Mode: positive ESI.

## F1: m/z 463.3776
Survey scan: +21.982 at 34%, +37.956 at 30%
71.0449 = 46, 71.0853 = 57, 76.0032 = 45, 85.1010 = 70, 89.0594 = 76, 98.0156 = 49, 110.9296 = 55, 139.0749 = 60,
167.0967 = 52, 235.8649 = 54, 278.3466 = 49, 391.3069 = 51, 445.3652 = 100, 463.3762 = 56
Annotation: Losses from the precursor: H2O to 445.3652. Ion formula probably C29H51O4+. RT = 4.0 min Energy setting: 35.

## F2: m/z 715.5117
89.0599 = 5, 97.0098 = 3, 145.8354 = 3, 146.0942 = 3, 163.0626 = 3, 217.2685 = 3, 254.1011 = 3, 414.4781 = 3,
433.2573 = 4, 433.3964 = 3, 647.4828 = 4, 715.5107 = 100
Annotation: Ion formula probably C41H72NaO8+. Another ion of the same compound would help confirm this. RT = 4.0 min Energy setting: 35.

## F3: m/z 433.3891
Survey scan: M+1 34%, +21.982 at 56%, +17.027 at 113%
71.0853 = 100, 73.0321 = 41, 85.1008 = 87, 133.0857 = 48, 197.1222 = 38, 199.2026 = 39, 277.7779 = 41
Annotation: Ion formula probably C25H53O5+. This scan alone may not settle the call. RT = 4.0 min Energy setting: 35.
Possible structures for C25H52O5 [M+H]+ (probability): 2-[2-[2-(2-heptadecoxyethoxy)ethoxy]ethoxy]ethanol, CCCCCCCCCCCCCCCCCOCCOCCOCCOCCO: 11%; 1-[2-[2-[2-(2-pentoxyethoxy)ethoxy]ethoxy]ethoxy]dodecane, CCCCCCCCCCCCOCCOCCOCCOCCOCCCCC: 4%; other: 85%

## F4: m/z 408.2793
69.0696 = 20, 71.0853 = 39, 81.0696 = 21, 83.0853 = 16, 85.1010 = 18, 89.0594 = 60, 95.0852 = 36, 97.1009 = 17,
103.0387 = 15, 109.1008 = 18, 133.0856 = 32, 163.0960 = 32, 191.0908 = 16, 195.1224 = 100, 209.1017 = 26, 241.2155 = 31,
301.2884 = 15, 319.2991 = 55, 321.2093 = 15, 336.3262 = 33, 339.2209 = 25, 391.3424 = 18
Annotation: Low-mass fragments fit 163.0960 C7H15O4+, 95.0852 C7H11+, 89.0594 C4H9O2+, 81.0696 C6H9+, 71.0853 C5H11+. Often a marker: 89.0594 (polyethylene glycol unit); isomers are possible. No formula scored well. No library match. The spectrum may be mixed. RT = 4.0 min Energy setting: 35.

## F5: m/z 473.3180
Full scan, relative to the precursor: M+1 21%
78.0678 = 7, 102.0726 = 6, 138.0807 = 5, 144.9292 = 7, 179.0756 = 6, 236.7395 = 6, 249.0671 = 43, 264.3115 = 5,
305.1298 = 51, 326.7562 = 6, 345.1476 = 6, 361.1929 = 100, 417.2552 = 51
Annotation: Losses from the precursor: C4H8 to 417.2552. Peaks explained: 361.1929 C21H30O3P+, 305.1298 C17H22O3P+. C29H46O3P+; most likely C29H45O3P as [M+H]+. No structure assigned. Class: Benzene and substituted derivatives. RT = 4.0 min Energy setting: 35.
Possible structures for C29H45O3P [M+H]+ (probability): CC(C)(C)c1ccc(OP(C)(=O)Oc2ccc(C(C)(C)C)cc2C(C)(C)C)c(C(C)(C)C)c1: 25%; bis(2,4-ditert-butylphenyl) methyl phosphite, COP(Oc1ccc(C(C)(C)C)cc1C(C)(C)C)Oc1ccc(C(C)(C)C)cc1C(C)(C)C: 14%; Cc1cc(C(C)(C)C)c(OP(O)Oc2ccc(C(C)(C)C)cc2C(C)(C)C)c(C(C)(C)C)c1: 11%; other: 50%

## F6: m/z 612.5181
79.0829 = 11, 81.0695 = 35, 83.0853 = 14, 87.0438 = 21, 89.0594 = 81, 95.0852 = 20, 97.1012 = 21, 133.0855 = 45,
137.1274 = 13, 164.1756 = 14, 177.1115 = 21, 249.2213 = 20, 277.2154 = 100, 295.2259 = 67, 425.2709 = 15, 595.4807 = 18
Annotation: C36H70NO6+; most likely C36H66O6 as [M+NH4]+. No structure assigned. This scan alone may not settle the call. The spectrum may be mixed. RT = 4.0 min Energy setting: 35.

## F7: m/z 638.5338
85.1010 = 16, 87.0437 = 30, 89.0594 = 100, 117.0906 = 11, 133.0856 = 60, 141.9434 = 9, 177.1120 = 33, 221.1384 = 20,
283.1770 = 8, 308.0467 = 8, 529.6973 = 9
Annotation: Ion formula probably C38H72NO6+. The spectrum may be mixed. RT = 4.0 min Energy setting: 35.

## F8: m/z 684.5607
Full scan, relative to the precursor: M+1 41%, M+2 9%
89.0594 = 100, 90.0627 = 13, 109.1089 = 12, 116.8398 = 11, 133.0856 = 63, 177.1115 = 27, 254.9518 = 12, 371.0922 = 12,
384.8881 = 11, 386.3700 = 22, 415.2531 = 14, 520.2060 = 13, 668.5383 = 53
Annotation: [M+NH4]+ of C36H74O10; a weak lead is CCCCCCCCCCCCCCCCCCOCCOCCOCCOCCOCCOCCOCCOCCOCCO or something close to it. RT = 4.0 min Energy setting: 35.
Possible structures for C36H74O10 [M+NH4]+ (probability): CCCCCCCCCCCCCCCCCCOCCOCCOCCOCCOCCOCCOCCOCCOCCO: 54%; other: 46%

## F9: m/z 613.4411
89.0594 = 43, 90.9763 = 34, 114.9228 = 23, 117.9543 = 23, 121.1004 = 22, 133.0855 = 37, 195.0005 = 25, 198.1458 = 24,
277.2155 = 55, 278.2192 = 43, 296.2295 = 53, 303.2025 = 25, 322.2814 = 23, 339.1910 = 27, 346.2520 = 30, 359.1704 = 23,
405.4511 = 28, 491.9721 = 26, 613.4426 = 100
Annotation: Ion formula probably C36H62NaO6+. This scan alone may not settle the call. RT = 4.0 min Energy setting: 35.

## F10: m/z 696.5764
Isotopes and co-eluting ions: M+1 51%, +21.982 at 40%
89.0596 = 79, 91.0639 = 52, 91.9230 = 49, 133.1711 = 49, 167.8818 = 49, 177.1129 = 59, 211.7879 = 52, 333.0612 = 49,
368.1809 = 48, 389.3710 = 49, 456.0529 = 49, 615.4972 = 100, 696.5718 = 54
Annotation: Ion formula probably C41H78NO7+. This scan alone may not settle the call. RT = 4.0 min Energy setting: 35.

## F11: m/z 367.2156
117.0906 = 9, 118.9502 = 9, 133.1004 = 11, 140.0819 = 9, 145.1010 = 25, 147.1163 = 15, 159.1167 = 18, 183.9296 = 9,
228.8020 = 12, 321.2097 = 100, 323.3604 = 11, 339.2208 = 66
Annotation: Losses from the precursor: CO to 339.2208, CH2O2 to 321.2097. Low-mass fragments fit 159.1167 C12H15+, 147.1163 C11H15+, 145.1010 C11H13+, 117.0906 C6H13O2+. Candidate ion formulas, none certain: C18H31N4O2S+ (76% of fragment height). The first would be C18H30N4O2S as [M+H]+. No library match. The spectrum may be mixed. RT = 3.9 min Energy setting: 35.

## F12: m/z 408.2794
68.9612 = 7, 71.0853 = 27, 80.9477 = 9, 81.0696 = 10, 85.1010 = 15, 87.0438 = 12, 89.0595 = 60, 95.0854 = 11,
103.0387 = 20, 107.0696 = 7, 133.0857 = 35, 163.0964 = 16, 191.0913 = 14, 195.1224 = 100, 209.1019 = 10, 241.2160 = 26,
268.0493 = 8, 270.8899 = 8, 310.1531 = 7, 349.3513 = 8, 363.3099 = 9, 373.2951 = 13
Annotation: Low-mass fragments fit 103.0387 C4H7O3+, 89.0595 C4H9O2+, 87.0438 C4H7O2+, 85.1010 C6H13+, 71.0853 C5H11+. Often a marker: 89.0595 (polyethylene glycol unit); isomers are possible. No formula scored well. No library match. RT = 4.0 min Energy setting: 35.

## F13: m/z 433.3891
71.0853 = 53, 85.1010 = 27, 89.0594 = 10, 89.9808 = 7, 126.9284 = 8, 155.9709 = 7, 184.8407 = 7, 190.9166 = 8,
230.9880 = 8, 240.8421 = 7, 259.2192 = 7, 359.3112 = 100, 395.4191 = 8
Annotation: Ion formula probably C25H53O5+. This scan alone may not settle the call. The spectrum may be mixed. RT = 3.9 min Energy setting: 35.

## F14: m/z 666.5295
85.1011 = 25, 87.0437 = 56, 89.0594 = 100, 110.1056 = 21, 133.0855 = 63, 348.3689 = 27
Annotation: Ion formula probably C39H72NO7+. The spectrum may be mixed. RT = 4.0 min Energy setting: 35.

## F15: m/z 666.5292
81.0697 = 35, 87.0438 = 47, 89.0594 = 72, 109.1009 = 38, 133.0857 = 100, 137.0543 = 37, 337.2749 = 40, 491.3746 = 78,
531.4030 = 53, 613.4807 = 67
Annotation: Ion formula probably C39H72NO7+. This scan alone may not settle the call. The spectrum may be mixed. RT = 4.0 min Energy setting: 35.
Possible structures for C39H68O7 [M+NH4]+ (probability): Uvaricin, CCCCCCCCCCC(OC(C)=O)C1CCC(C2CCC(C(O)CCCCCCCCCCCCC3=CC(C)OC3=O)O2)O1: 20%; other: 80%

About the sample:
Organism: Homo sapiens
MS platform: Obitrap ID-X Tribrid
Run details: material: tibial bone; time: 2-10 days (fresh, pre-placement); decomposition stage: Fresh; method: reversed-phase C18, positive ESI, lipidomics; clinical group: deceased body donor
Title: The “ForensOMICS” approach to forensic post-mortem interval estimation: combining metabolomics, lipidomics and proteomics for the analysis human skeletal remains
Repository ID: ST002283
